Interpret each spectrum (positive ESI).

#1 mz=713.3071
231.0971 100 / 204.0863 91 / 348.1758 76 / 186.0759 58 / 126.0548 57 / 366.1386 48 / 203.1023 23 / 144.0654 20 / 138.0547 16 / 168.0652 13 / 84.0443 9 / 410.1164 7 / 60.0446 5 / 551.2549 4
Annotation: Ranked ion formulas (unconfirmed): C28H49N4O17+, score 0.58. The first would be C28H48N4O17 as [M+H]+. Under C28H49N4O17+: main product ions: 366.1386 C14H24NO10+, 348.1758 C14H26N3O7+, 231.0971 C9H15N2O5+, 204.0863 C8H14NO5+, 186.0759 C8H12NO4+, 126.0548 C6H8NO2+. Retention time: 7.0 min.

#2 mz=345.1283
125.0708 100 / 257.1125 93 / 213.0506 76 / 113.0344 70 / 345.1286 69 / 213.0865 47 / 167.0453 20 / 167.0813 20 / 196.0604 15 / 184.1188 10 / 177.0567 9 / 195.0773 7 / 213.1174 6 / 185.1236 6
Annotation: Main product ions: 257.1125 C11H17N2O5+, 213.0865 C9H13N2O4+, 213.0506 C8H9N2O5+, 167.0453 C7H7N2O3+, 125.0708 C6H9N2O+, 113.0344 C4H5N2O2+. Ion formula probably C14H21N2O8+. Retention time: 7.0 min.

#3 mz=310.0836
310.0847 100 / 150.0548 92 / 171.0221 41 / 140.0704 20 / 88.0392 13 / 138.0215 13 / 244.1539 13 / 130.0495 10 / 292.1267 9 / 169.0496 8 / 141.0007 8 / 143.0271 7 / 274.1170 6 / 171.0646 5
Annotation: Low-mass fragments fit 169.0496 C8H9O4+, 140.0704 C7H10NO2+, 130.0495 C5H8NO3+, 88.0392 C3H6NO2+. Retention time: 7.0 min.

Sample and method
Organism or sample type: Homo sapiens
Sample metadata: method: LC-MS/MS positive, data-dependent MS2 setting IE2; material: meconium
Study: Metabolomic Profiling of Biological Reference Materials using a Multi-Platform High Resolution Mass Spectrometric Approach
